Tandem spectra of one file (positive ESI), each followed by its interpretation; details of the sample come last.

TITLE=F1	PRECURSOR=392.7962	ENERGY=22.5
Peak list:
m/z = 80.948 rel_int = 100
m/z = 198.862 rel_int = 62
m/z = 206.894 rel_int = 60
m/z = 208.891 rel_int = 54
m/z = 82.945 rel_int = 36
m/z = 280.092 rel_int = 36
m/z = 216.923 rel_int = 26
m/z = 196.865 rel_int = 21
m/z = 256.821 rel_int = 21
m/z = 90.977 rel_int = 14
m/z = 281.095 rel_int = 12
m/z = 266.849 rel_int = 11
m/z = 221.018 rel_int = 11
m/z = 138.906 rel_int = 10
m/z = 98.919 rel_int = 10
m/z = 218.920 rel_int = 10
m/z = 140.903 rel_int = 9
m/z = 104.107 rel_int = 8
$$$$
Likely inorganic or metal-containing ion. tR 0.7 min.

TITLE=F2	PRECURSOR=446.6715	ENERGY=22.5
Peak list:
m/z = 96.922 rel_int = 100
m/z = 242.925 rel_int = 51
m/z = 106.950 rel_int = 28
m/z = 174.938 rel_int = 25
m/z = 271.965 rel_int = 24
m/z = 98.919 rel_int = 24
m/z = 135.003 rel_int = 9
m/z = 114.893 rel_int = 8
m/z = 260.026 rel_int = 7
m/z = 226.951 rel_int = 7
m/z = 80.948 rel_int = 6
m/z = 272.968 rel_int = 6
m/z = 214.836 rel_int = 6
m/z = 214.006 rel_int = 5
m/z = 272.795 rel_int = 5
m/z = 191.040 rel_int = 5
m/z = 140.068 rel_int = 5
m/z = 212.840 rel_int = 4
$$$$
Likely inorganic or metal-containing ion. tR 0.7 min.

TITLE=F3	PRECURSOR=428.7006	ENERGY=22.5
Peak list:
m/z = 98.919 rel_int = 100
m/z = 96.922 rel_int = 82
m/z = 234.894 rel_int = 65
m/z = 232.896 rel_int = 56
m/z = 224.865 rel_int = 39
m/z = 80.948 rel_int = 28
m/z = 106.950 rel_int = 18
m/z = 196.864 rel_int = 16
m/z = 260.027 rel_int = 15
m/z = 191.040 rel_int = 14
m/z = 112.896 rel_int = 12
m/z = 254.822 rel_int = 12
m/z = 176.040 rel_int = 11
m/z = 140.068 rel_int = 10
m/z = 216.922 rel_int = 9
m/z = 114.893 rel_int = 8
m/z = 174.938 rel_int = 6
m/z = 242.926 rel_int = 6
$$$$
Likely inorganic or metal-containing ion. The spectrum may be mixed. tR 0.7 min.

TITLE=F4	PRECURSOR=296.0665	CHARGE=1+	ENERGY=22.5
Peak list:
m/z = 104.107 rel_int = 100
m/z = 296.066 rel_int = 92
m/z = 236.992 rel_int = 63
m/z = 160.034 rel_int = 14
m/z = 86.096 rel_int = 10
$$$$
Likely Glycero-3-phosphocholine, C[N+](C)(C)CCOP(=O)([O-])OCC(O)CO (C8H20NO6P, [M+K]+). tR 0.7 min.
Assigned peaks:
- 296.066 C8H20KNO6P+ precursor
- 236.992 C5H11KO6P+ (*CCOP(=O)([O-])OCC(O)CO)
- 104.107 C5H14NO+ choline
- 86.096 C5H12N+
Candidates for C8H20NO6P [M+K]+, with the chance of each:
- Glycero-3-phosphocholine, C[N+](C)(C)CCOP(=O)([O-])OCC(O)CO, p=0.86
- not listed, p=0.14

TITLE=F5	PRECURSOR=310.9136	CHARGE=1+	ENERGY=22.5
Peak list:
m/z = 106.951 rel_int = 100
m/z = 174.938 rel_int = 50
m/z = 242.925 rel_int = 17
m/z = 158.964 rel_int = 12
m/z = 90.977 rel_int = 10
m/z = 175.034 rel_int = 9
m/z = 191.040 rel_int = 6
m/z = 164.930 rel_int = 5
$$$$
Likely inorganic or metal-containing ion. tR 0.7 min.

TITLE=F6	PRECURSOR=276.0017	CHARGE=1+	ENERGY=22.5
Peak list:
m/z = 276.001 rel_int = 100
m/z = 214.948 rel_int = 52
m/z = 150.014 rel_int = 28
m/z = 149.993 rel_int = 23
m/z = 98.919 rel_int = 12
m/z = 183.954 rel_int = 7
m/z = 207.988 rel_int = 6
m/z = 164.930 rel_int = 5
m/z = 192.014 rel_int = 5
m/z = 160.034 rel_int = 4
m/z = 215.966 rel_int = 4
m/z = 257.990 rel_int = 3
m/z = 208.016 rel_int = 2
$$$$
Tentative formulas, best first: C7H7N3O7P+ (67% of fragment height). The first would be C7H6N3O7P as [M+H]+. If C7H7N3O7P+: assigned ions: 257.990 C7H5N3O6P+, 160.034 C4H6N3O4+. tR 0.7 min.

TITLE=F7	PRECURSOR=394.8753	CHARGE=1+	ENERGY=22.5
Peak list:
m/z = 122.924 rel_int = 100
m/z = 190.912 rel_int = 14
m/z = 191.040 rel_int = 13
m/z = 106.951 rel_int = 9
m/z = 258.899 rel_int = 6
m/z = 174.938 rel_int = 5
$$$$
Likely inorganic or metal-containing ion. tR 0.7 min.

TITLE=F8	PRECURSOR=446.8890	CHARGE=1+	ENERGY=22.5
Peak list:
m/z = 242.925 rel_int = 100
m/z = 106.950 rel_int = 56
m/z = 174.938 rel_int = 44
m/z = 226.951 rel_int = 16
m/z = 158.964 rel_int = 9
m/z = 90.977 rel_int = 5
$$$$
Likely inorganic or metal-containing ion. tR 0.8 min.

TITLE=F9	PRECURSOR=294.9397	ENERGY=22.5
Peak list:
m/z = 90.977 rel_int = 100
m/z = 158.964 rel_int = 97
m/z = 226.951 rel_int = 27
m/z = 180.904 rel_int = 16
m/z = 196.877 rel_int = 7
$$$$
Probably not a sample metabolite as such: salt cluster ion, C4O4F6Na3+. tR 0.8 min.

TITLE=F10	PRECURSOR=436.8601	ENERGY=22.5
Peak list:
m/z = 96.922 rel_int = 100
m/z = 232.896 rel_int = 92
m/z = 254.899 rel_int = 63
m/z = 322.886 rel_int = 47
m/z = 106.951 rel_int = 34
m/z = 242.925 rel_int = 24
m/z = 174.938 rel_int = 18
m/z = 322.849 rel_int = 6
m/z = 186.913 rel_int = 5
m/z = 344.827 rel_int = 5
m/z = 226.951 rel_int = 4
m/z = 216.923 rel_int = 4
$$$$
Likely inorganic or metal-containing ion. tR 0.8 min.

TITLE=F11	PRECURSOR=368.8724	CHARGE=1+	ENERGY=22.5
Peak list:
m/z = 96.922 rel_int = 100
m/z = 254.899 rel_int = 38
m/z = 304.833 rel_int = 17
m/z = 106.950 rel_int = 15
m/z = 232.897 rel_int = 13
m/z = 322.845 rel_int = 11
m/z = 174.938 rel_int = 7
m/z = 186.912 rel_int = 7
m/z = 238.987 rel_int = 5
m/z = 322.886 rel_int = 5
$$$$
Likely inorganic or metal-containing ion. The spectrum may be mixed. tR 0.8 min.

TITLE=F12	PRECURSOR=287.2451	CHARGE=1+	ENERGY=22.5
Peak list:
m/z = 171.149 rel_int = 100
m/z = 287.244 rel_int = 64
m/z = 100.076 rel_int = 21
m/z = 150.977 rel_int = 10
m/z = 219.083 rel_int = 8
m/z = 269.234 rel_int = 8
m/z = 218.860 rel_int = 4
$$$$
Likely N1,N12-Diacetylspermine, CC(=O)NCCCNCCCCNCCCNC(C)=O (C14H30N4O2, [M+H]+). tR 0.8 min.
Assigned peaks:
- 287.244 C14H31N4O2+ precursor
- 269.234 C14H29N4O+
- 171.149 C9H19N2O+ (*CCCCNCCCNC(C)=O)
- 100.076 C5H10NO+ (*CCCNC(C)=O)
Candidates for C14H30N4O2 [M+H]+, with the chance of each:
- N1,N12-Diacetylspermine, CC(=O)NCCCNCCCCNCCCNC(C)=O, p=0.70
- not listed, p=0.30

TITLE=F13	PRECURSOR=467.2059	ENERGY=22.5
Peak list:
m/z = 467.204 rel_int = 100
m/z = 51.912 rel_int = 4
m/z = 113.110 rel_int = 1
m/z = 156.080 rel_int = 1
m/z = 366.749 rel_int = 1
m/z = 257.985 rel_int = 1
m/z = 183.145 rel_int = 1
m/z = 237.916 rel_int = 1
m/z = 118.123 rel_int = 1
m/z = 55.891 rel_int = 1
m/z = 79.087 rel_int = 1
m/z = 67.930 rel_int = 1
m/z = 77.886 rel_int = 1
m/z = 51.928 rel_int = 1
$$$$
By mass alone: 156.080 C11H10N+, 118.123 C6H16NO+. tR 0.8 min.

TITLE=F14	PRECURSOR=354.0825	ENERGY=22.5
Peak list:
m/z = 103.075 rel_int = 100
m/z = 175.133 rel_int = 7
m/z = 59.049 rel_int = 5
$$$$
Tentative formulas, best first: C16H20NO4S2+ (96% of fragment height). The first would be C16H19NO4S2 as [M+H]+. If C16H20NO4S2+: main product ions: 103.075 C5H11O2+, 59.049 C3H7O+. The spectrum may be mixed. tR 0.9 min.

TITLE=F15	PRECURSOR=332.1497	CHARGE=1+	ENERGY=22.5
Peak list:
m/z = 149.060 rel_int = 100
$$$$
Ion formula probably C18H22NO5+. tR 1.0 min.
Assigned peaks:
- 149.060 C9H9O2+

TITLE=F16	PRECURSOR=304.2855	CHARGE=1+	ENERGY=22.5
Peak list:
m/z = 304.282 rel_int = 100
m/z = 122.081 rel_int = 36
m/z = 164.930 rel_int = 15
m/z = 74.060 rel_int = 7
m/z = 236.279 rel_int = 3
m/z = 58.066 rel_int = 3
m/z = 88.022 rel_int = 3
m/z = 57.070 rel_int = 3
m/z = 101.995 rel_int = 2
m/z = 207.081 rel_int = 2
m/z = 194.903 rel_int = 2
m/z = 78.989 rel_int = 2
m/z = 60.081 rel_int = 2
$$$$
By mass alone: 122.081 C4H12NO3+, 74.060 C3H8NO+, 60.081 C3H10N+, 58.066 C3H8N+, 57.070 C4H9+. tR 1.1 min.

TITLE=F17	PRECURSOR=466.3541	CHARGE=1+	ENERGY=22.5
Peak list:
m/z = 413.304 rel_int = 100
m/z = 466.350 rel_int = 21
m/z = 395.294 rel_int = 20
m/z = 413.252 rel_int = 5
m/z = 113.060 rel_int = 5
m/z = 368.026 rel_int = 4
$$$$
Ion formula probably C27H48NO5+. tR 1.2 min.
Assigned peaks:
- 466.350 C27H48NO5+ precursor
- 413.304 C27H41O3+
- 395.294 C27H39O2+
- 113.060 C6H9O2+
Candidates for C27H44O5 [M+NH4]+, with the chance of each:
- 7beta,12alpha-Dihydroxy-3-oxo-5beta-cholestan-26-oic acid, CC(CCCC(C)C1CCC2C3C(O)CC4CC(=O)CCC4(C)C3CC(O)C12C)C(=O)O, p=0.10
- 3alpha,12alpha-Dihydroxy-7-oxo-5beta-cholestan-26-oic acid, CC(CCCC(C)C1CCC2C3C(=O)CC4CC(O)CCC4(C)C3CC(O)C12C)C(=O)O, p=0.04
- not listed, p=0.86

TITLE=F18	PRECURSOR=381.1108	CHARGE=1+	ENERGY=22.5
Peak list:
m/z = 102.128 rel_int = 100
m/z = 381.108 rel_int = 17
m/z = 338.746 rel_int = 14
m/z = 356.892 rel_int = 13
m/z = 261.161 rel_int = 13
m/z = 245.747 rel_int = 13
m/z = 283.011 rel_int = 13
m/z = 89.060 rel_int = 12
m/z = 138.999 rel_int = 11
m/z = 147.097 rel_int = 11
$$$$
By mass alone: 102.128 C6H16N+, 89.060 C4H9O2+. Tentative formulas, best first: C17H21N2O6S+ (54% of fragment height). tR 1.2 min.

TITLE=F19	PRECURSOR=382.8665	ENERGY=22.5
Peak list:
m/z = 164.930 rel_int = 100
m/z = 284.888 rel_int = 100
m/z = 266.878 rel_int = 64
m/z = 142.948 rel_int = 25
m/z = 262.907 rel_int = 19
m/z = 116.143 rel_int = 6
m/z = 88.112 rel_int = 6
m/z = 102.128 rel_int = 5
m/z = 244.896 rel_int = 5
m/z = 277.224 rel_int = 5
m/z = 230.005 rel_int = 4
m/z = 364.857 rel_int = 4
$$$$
Likely inorganic or metal-containing ion. tR 1.4 min.

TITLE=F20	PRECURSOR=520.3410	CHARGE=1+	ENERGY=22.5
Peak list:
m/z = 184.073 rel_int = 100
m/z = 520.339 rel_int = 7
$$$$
Likely the lipid LPC 18:2 (C26H50NO7P, [M+H]+). tR 1.5 min.
Assigned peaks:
- 520.339 C26H51NO7P+ precursor
- 184.073 C5H15NO4P+

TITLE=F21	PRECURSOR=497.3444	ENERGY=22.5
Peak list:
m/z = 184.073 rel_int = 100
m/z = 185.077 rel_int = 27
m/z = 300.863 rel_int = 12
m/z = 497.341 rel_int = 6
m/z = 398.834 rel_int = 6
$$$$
The ion is C24H51NO7P+. The selected precursor is its M+1 isotope peak. tR 1.7 min.

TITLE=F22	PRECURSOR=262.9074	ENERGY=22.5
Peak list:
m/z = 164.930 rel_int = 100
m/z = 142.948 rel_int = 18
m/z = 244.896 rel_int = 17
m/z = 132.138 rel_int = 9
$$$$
Likely inorganic or metal-containing ion. tR 2.6 min.

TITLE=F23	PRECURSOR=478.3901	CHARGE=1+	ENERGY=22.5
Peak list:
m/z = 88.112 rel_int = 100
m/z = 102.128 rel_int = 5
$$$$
Ion formula probably C29H52NO4+. tR 3.5 min.
Assigned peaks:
- 102.128 C6H16N+
- 88.112 C5H14N+

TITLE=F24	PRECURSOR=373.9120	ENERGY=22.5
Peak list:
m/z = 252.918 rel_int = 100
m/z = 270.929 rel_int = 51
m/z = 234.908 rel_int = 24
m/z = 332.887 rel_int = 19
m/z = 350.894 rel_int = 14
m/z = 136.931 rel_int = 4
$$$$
Likely inorganic or metal-containing ion. tR 3.9 min.

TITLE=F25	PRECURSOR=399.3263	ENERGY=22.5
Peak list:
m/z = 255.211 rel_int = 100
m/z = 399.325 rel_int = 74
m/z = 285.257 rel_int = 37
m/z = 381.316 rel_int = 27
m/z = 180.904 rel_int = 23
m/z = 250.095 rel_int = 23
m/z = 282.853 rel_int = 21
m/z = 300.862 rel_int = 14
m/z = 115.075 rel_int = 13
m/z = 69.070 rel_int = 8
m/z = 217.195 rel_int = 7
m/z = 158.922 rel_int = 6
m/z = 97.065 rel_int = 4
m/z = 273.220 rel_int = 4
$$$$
Ion C27H43O2+, likely [M+H]+ of C27H42O2; structure open. tR 3.9 min.
Assigned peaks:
- 399.325 C27H43O2+ precursor
- 381.316 C27H41O+
- 285.257 C21H33+
- 273.220 C19H29O+
- 255.211 C19H27+
- 217.195 C16H25+
- 115.075 C6H11O2+
- 97.065 C6H9O+
- 69.070 C5H9+
Candidates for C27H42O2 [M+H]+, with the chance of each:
- CC1CCC2(OC1)OC1CC3C4CC=C5CCCCC5(C)C4CCC3(C)C1C2C (in silico), p=0.10
- not listed, p=0.90

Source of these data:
Source: Homo sapiens
MS platform: Thermo Q Exactive Orbitrap
Time: 24 h
Treatment: desaturase inhibitor
Material: HepG2 cells
Method: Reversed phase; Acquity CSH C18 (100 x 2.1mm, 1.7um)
Strain: HepG2
Run details: variable: SDC_i
Dataset: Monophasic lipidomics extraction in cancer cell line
